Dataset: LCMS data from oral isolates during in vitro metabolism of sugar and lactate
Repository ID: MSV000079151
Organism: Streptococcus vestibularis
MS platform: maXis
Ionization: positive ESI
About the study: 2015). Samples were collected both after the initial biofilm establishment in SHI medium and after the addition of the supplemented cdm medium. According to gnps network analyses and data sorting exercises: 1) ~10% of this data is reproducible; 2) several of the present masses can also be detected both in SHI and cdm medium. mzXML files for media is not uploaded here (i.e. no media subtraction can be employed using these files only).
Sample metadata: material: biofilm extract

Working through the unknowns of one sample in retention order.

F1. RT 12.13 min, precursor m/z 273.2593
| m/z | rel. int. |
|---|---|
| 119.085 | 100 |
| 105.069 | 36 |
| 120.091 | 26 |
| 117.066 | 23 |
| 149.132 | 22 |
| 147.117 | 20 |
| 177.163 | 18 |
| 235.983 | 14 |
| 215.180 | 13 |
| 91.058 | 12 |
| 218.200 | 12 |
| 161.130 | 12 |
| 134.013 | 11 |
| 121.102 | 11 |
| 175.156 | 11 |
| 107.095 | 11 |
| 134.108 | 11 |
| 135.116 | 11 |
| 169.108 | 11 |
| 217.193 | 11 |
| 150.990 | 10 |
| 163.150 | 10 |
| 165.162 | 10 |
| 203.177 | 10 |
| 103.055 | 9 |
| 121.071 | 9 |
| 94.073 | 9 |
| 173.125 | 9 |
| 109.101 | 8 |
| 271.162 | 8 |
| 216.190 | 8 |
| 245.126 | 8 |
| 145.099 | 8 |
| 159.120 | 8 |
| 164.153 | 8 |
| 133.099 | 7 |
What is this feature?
Tentative composition C20H33+. Confidence 0.60.
Assigned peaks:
  103.055: C8H7+
  105.069: C8H9+
  109.101: C8H13+
  119.085: C9H11+
  121.102: C9H13+
  135.116: C10H15+
  147.117: C11H15+
  149.132: C11H17+
  163.150: C12H19+
  165.162: C12H21+
  177.163: C13H21+ (loss of C7H12)
  203.177: C15H23+ (loss of C5H10)
  215.180: C16H23+ (loss of C4H10)
  217.193: C16H25+ (loss of C4H8)

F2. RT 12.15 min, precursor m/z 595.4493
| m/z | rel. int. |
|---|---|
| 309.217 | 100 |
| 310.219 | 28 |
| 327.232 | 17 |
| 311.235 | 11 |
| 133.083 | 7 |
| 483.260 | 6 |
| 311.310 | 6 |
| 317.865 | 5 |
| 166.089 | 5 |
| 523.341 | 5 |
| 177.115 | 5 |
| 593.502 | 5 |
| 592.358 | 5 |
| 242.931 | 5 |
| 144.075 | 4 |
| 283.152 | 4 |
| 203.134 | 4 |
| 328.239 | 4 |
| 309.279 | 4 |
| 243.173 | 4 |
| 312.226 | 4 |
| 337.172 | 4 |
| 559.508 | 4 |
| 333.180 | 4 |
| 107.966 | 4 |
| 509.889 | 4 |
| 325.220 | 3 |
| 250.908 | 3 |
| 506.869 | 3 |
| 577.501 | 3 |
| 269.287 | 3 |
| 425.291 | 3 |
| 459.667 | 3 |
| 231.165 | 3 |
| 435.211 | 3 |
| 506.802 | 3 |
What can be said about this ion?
Tentative composition C37H59N2O4+. Confidence 0.59.
Assigned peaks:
  309.279: C20H37O2+
  327.232: C22H31O2+

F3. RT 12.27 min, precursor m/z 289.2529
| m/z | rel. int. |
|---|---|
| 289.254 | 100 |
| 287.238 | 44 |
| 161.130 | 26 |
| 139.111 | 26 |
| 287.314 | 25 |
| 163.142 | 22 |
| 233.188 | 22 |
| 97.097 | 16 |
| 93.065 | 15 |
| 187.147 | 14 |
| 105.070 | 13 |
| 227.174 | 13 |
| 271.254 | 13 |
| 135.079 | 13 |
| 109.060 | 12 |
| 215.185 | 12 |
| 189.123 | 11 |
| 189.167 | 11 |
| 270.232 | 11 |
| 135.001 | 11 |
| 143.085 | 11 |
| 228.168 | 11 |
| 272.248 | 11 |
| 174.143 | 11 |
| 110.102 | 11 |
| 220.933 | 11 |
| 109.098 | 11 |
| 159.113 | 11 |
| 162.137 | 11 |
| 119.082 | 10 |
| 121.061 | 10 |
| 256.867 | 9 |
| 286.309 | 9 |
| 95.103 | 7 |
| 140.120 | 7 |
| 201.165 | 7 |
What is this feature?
Tentative composition C20H33O+.
